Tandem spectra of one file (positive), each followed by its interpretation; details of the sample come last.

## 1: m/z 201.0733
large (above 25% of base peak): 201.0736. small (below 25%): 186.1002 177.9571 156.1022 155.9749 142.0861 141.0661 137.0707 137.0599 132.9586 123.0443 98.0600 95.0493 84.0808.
Small ions: 141.0661 C6H9N2O2+, 137.0707 C7H9N2O+, 98.0600 C5H8NO+. Retention 51 s.

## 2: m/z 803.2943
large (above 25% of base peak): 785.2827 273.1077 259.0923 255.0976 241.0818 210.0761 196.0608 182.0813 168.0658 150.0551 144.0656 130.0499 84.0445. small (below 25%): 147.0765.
Small ions: 168.0658 C8H10NO3+, 147.0765 C5H11N2O3+, 144.0656 C6H10NO3+, 130.0499 C5H8NO3+, 84.0445 C4H6NO+. Commonly read as 84.0445 (glutamate or glutamine fragment), though other structures fit. Retention 164 s.

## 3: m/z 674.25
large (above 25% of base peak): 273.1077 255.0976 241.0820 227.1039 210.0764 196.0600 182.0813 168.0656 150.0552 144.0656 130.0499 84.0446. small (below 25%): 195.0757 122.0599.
Small ions: 168.0656 C8H10NO3+, 144.0656 C6H10NO3+, 130.0499 C5H8NO3+, 122.0599 C7H8NO+, 84.0446 C4H6NO+. Commonly read as 84.0446 (glutamate or glutamine fragment), though other structures fit. Retention 161 s.

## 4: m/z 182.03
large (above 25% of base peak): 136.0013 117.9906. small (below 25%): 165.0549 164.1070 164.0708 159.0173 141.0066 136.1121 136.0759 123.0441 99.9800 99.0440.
Unknown. Retention 38 s.

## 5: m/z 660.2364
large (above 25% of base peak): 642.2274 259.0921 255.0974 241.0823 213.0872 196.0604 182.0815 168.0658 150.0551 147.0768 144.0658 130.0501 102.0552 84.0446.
Small ions: 168.0658 C8H10NO3+, 147.0768 C5H11N2O3+, 144.0658 C6H10NO3+, 130.0501 C5H8NO3+, 102.0552 C4H8NO2+, 84.0446 C4H6NO+. Commonly read as 84.0446 (glutamate or glutamine fragment), though other structures fit. Retention 124 s.

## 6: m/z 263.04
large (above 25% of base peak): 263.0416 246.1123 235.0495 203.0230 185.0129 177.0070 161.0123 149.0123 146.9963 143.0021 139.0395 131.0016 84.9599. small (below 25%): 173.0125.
No confident match or formula. Retention 58 s.

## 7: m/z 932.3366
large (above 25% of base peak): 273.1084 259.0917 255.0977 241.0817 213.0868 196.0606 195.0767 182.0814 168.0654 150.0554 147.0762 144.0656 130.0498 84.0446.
Small ions: 168.0654 C8H10NO3+, 147.0762 C5H11N2O3+, 144.0656 C6H10NO3+, 130.0498 C5H8NO3+, 84.0446 C4H6NO+. Commonly read as 84.0446 (glutamate or glutamine fragment), though other structures fit. Retention 167 s.

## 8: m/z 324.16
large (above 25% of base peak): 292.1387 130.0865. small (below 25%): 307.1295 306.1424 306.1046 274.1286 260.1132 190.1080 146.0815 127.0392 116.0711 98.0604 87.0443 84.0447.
Small ions: 146.0815 C6H12NO3+, 130.0865 C6H12NO2+, 127.0392 C6H7O3+, 116.0711 C5H10NO2+, 98.0604 C5H8NO+, 87.0443 C4H7O2+, 84.0447 C4H6NO+. Commonly read as 84.0447 (glutamate or glutamine fragment), though other structures fit. Retention 75 s.

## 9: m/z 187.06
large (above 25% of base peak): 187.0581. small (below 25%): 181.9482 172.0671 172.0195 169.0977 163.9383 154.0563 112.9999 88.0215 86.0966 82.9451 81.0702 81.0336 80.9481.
Small ions: 81.0702 C6H9+. Retention 40 s.

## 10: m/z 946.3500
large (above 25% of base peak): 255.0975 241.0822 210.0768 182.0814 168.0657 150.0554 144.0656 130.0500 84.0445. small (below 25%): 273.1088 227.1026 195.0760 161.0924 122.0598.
Small ions: 168.0657 C8H10NO3+, 161.0924 C6H13N2O3+, 144.0656 C6H10NO3+, 130.0500 C5H8NO3+, 122.0598 C7H8NO+, 84.0445 C4H6NO+. Commonly read as 84.0445 (glutamate or glutamine fragment), though other structures fit. Retention 201 s.

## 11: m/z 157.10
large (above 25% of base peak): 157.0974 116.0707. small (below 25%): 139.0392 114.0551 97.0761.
No confident match or formula. Retention 41 s.

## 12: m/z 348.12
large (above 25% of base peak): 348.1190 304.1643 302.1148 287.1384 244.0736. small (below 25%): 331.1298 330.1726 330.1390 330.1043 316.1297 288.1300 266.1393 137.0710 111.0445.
Small ions: 137.0710 C7H9N2O+, 111.0445 C6H7O2+. Retention 202 s.

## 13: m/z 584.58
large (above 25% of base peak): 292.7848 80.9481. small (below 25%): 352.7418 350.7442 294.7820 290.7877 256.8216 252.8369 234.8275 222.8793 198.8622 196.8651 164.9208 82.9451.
Reads as inorganic or metal-containing ion. Estimated probability 0.80. Retention 37 s.

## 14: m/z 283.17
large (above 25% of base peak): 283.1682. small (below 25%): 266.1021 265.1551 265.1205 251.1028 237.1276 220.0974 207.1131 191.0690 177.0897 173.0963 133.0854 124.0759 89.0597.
Small ions: 89.0597 C4H9O2+. Commonly read as 89.0597 (polyethylene glycol unit), though other structures fit. Retention 174 s.

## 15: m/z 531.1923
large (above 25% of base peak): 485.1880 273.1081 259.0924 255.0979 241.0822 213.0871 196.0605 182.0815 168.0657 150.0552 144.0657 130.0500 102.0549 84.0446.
Small ions: 168.0657 C8H10NO3+, 144.0657 C6H10NO3+, 130.0500 C5H8NO3+, 102.0549 C4H8NO2+, 84.0446 C4H6NO+. Commonly read as 84.0446 (glutamate or glutamine fragment), though other structures fit. Retention 113 s.

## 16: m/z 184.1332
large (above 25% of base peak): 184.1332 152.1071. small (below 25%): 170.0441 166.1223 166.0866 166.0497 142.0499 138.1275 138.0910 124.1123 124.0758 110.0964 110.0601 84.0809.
Small ions: 152.1071 C9H14NO+, 138.1275 C9H16N+, 124.1123 C8H14N+, 124.0758 C7H10NO+, 110.0964 C7H12N+, 110.0601 C6H8NO+. Retention 111 s.

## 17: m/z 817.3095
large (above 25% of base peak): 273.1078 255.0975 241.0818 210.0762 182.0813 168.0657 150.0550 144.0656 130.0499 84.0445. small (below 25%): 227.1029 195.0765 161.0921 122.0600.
Small ions: 168.0657 C8H10NO3+, 161.0921 C6H13N2O3+, 144.0656 C6H10NO3+, 130.0499 C5H8NO3+, 122.0600 C7H8NO+, 84.0445 C4H6NO+. Commonly read as 84.0445 (glutamate or glutamine fragment), though other structures fit. Retention 202 s.

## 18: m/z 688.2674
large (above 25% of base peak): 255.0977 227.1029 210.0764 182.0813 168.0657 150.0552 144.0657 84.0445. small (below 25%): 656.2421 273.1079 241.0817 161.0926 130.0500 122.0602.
Small ions: 168.0657 C8H10NO3+, 161.0926 C6H13N2O3+, 144.0657 C6H10NO3+, 130.0500 C5H8NO3+, 122.0602 C7H8NO+, 84.0445 C4H6NO+. Commonly read as 84.0445 (glutamate or glutamine fragment), though other structures fit. Retention 194 s.

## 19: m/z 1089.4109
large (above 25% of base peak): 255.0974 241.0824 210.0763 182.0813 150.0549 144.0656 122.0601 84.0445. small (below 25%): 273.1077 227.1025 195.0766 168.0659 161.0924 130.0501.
Small ions: 168.0659 C8H10NO3+, 161.0924 C6H13N2O3+, 144.0656 C6H10NO3+, 130.0501 C5H8NO3+, 122.0601 C7H8NO+, 84.0445 C4H6NO+. Commonly read as 84.0445 (glutamate or glutamine fragment), though other structures fit. Retention 224 s.

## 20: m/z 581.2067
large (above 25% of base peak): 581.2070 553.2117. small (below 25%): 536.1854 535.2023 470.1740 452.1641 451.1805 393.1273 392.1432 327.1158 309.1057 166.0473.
No confident match or formula. Retention 204 s.

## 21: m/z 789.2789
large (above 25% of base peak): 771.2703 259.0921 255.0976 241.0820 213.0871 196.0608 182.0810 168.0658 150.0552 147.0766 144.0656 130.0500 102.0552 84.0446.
Small ions: 168.0658 C8H10NO3+, 147.0766 C5H11N2O3+, 144.0656 C6H10NO3+, 130.0500 C5H8NO3+, 102.0552 C4H8NO2+, 84.0446 C4H6NO+. Commonly read as 84.0446 (glutamate or glutamine fragment), though other structures fit. Retention 130 s.

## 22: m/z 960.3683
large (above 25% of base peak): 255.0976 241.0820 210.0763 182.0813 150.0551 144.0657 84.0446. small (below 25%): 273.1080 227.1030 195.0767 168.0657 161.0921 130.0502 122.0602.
Small ions: 168.0657 C8H10NO3+, 161.0921 C6H13N2O3+, 144.0657 C6H10NO3+, 130.0502 C5H8NO3+, 122.0602 C7H8NO+, 84.0446 C4H6NO+. Commonly read as 84.0446 (glutamate or glutamine fragment), though other structures fit. Retention 226 s.

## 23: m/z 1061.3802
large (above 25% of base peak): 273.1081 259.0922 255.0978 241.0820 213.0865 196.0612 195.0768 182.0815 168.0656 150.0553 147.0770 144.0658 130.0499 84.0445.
Small ions: 168.0656 C8H10NO3+, 147.0770 C5H11N2O3+, 144.0658 C6H10NO3+, 130.0499 C5H8NO3+, 84.0445 C4H6NO+. Commonly read as 84.0445 (glutamate or glutamine fragment), though other structures fit. Retention 170 s.

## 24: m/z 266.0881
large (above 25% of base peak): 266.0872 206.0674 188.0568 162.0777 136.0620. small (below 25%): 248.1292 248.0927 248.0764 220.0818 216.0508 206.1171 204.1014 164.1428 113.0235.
Small ions: 162.0777 C7H8N5+, 136.0620 C5H6N5+, 113.0235 C5H5O3+. Commonly read as 136.0620 (protonated adenine), though other structures fit. Retention 125 s.

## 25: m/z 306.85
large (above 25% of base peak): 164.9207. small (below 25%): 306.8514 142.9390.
Reads as inorganic or metal-containing ion. Estimated probability 0.80. Retention 45 s.

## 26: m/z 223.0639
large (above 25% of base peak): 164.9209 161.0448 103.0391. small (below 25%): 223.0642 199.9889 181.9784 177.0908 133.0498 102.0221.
Small ions: 161.0448 C6H9O5+, 133.0498 C5H9O4+, 103.0391 C4H7O3+. Retention 45 s.

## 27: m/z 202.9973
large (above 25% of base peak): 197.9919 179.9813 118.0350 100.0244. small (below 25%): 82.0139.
Reads as magnesium adduct ion (MgC4H7N2O4S+). Estimated probability 0.50. Retention 46 s.

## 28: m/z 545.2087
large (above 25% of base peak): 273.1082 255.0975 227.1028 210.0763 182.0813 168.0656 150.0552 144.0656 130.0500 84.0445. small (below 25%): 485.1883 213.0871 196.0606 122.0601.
Small ions: 168.0656 C8H10NO3+, 144.0656 C6H10NO3+, 130.0500 C5H8NO3+, 122.0601 C7H8NO+, 84.0445 C4H6NO+. Commonly read as 84.0445 (glutamate or glutamine fragment), though other structures fit. Retention 156 s.

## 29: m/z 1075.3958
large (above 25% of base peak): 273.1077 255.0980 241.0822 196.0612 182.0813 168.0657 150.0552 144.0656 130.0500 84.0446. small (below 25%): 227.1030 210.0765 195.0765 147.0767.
Small ions: 168.0657 C8H10NO3+, 147.0767 C5H11N2O3+, 144.0656 C6H10NO3+, 130.0500 C5H8NO3+, 84.0446 C4H6NO+. Commonly read as 84.0446 (glutamate or glutamine fragment), though other structures fit. Retention 199 s.

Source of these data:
Source given for the study: environmental samples
Acquired on: Q Exactive
Extract: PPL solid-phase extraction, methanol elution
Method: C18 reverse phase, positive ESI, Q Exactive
Material: seawater dissolved organic matter
Latitude and longitude as deposited: 34.85 N, 121.44 W
Data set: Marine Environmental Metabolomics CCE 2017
